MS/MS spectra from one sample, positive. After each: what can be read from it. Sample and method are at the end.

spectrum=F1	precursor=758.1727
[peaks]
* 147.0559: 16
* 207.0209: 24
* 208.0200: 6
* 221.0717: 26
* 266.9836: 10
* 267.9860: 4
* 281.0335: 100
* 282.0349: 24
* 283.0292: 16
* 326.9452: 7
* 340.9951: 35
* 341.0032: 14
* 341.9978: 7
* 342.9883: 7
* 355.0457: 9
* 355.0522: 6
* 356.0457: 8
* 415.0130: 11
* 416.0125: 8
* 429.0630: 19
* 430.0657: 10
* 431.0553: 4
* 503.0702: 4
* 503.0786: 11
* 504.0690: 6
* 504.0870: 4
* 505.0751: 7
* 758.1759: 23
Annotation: Formula: undetermined. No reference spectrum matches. RT = 214 s CE 15.

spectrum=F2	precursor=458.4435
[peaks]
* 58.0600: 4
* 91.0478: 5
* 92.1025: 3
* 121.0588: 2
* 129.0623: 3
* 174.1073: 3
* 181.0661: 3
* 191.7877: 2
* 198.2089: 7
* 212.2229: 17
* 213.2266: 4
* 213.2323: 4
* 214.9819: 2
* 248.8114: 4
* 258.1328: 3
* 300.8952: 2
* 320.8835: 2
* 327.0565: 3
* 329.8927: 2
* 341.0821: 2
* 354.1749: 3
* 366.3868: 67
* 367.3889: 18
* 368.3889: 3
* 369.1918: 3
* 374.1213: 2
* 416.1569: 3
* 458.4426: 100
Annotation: Candidate ion formulas, none certain: C30H56N3+ 0.09. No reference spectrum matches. RT = 218 s CE 15.

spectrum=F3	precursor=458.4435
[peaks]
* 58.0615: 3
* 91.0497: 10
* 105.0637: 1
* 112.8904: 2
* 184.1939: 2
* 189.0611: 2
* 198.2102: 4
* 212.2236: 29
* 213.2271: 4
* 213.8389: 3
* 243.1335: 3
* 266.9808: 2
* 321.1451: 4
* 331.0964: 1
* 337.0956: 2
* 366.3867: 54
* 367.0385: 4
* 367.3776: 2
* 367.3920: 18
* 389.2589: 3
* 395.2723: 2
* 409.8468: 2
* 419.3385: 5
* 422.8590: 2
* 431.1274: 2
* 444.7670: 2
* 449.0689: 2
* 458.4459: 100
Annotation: Candidate ion formulas, none certain: C30H56N3+ 0.09. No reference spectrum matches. RT = 218 s CE 15.

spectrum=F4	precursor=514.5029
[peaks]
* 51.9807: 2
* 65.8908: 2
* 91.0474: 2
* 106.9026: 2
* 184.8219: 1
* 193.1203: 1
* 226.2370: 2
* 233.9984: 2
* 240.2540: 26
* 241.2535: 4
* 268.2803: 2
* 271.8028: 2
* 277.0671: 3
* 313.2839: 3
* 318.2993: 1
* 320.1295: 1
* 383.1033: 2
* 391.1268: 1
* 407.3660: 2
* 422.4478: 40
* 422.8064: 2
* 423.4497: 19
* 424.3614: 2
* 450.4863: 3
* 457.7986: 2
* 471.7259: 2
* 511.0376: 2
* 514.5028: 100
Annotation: Formula: undetermined. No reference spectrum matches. RT = 223 s CE 15.

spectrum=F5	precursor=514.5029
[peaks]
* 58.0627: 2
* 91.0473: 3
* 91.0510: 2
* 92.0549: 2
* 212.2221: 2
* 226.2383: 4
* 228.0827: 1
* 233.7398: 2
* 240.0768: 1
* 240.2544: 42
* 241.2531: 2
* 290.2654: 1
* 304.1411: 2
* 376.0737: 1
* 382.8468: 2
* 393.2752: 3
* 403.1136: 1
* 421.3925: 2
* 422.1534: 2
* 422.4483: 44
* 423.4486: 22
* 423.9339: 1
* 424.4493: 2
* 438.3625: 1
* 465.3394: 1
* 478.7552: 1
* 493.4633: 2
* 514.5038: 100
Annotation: Formula: undetermined. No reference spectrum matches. RT = 223 s CE 15.

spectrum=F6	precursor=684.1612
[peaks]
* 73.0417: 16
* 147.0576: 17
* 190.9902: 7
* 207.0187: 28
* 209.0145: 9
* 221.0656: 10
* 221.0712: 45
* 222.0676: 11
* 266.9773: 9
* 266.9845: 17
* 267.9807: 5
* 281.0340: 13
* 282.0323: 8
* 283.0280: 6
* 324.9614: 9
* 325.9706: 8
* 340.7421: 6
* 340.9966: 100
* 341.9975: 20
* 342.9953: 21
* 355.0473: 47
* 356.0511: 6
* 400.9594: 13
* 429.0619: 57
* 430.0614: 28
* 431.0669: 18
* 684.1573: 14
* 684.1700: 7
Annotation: Candidate ion formulas, none certain: C36H31NO11P+ 0.28. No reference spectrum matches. RT = 224 s CE 15.

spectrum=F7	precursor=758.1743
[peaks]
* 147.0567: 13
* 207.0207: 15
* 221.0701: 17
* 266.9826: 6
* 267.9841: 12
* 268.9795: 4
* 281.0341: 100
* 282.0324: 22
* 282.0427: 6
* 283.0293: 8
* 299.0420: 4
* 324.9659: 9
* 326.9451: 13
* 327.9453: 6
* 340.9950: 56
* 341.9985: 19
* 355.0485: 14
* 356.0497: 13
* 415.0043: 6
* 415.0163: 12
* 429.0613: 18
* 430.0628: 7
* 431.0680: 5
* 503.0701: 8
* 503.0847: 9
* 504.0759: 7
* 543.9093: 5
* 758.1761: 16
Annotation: Formula: undetermined. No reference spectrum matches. RT = 224 s CE 15.

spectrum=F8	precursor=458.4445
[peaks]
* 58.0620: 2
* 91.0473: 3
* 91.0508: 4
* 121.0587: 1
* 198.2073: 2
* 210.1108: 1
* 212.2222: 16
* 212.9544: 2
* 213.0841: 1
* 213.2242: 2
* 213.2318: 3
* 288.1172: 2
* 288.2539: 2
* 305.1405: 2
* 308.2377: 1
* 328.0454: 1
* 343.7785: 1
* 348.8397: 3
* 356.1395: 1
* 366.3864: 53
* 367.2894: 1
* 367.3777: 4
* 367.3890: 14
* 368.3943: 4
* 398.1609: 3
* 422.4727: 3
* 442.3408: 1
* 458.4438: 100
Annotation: Candidate ion formulas, none certain: C30H56N3+ 0.22. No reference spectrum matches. RT = 229 s CE 15.

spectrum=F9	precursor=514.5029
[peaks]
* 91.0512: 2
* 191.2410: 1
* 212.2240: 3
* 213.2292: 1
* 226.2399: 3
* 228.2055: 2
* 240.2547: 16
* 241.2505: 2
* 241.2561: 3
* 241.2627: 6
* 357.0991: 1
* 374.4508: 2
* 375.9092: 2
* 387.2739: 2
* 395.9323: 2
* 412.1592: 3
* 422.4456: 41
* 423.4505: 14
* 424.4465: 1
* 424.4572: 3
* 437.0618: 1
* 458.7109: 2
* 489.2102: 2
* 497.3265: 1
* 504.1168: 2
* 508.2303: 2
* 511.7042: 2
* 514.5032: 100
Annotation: Formula: undetermined. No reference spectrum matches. RT = 234 s CE 15.

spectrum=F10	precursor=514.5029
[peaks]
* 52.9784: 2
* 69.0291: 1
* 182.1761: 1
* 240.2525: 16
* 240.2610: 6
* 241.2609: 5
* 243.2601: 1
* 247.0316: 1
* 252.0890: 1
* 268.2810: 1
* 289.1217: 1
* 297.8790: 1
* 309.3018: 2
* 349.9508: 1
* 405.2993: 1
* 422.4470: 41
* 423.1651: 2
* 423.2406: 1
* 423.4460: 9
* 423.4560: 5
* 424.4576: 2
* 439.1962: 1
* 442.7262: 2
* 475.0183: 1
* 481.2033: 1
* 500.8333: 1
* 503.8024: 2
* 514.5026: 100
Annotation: Formula: undetermined. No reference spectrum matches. RT = 234 s CE 15.

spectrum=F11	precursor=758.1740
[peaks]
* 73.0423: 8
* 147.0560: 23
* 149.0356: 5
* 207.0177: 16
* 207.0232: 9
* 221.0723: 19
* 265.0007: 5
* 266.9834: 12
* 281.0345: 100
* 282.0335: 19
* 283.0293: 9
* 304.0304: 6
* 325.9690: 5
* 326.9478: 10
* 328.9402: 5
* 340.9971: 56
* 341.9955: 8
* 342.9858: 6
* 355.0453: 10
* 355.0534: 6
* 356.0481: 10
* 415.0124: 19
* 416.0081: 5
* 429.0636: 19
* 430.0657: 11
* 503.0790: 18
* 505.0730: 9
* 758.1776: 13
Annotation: Formula: undetermined. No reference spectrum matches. RT = 246 s CE 15.

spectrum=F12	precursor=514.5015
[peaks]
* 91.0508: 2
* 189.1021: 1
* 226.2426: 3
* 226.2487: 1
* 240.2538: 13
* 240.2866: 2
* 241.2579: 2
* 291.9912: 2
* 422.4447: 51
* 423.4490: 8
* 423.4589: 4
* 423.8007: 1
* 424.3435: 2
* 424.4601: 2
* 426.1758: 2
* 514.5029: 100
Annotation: Candidate ion formulas, none certain: C35H64NO+ 0.10. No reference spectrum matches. RT = 246 s CE 15.

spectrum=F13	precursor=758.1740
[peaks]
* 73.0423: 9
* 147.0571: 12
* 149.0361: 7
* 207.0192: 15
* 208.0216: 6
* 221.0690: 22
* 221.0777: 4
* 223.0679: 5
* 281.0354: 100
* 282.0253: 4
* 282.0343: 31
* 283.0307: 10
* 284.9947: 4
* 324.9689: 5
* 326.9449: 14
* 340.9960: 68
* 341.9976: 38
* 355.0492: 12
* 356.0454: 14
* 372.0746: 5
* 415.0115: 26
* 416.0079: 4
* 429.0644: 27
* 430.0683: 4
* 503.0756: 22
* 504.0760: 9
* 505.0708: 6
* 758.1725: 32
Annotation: Formula: undetermined. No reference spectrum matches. RT = 247 s CE 15.

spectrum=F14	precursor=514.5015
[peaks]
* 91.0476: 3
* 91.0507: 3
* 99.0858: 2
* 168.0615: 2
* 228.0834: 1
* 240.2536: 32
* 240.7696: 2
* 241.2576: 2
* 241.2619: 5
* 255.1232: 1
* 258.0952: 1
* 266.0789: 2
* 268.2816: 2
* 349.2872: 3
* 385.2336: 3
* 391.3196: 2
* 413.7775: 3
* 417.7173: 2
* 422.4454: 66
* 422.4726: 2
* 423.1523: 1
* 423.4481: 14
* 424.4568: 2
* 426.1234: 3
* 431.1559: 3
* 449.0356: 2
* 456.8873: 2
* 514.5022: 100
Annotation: Formula: undetermined. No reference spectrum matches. RT = 247 s CE 15.

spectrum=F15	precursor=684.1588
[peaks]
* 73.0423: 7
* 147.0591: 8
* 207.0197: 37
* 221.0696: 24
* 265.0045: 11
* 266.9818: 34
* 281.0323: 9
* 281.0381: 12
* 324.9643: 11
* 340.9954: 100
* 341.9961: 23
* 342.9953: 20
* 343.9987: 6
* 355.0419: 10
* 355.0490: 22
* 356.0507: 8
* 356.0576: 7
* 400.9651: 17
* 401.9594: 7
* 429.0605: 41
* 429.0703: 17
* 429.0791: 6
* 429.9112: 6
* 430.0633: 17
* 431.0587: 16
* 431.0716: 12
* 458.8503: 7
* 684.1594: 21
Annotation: Candidate ion formulas, none certain: C32H30NO16+ 0.12. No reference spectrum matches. RT = 247 s CE 15.

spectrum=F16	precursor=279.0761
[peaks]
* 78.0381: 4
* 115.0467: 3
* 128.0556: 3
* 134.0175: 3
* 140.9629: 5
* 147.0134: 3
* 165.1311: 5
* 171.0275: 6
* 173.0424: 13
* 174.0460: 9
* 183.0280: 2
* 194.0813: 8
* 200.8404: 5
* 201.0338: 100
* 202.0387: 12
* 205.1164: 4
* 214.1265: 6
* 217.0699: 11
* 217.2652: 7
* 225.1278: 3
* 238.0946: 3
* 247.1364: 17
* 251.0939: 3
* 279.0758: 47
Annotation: Candidate ion formulas, none certain: C13H15N2O3S+ 0.12. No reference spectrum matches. RT = 252 s CE 15.

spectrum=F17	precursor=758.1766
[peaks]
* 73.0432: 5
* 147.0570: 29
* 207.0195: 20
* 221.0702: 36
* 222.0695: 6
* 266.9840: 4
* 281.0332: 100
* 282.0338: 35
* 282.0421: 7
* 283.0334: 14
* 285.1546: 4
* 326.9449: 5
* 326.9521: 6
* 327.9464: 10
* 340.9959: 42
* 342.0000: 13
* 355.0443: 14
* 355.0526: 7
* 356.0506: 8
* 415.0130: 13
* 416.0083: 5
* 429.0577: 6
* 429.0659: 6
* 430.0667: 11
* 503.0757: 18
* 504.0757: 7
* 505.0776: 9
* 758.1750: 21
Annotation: Candidate ion formulas, none certain: C42H33NO11P+ 0.33. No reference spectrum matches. RT = 258 s CE 15.

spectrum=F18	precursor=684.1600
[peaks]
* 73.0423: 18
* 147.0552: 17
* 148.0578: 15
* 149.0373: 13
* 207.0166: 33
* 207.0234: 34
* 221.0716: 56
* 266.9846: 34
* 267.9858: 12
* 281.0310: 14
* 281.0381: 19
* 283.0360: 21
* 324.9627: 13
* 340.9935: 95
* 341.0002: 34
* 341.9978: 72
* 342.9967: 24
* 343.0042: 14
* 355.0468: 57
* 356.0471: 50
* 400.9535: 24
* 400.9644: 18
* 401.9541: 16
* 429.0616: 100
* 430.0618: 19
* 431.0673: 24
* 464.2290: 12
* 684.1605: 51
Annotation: Candidate ion formulas, none certain: C36H31NO11P+ 0.28. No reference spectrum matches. RT = 258 s CE 15.

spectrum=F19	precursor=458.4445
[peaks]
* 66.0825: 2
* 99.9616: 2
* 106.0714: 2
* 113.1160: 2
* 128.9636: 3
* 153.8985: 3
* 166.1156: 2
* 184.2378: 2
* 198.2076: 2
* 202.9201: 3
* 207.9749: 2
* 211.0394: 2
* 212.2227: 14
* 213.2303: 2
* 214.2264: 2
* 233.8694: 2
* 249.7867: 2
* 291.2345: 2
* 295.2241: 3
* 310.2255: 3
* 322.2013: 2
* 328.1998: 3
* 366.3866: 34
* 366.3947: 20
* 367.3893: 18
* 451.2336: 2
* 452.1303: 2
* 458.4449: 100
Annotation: Candidate ion formulas, none certain: C30H56N3+ 0.38. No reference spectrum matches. RT = 259 s CE 15.

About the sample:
Mass spectrometer: Waters SYNAPT G2-S
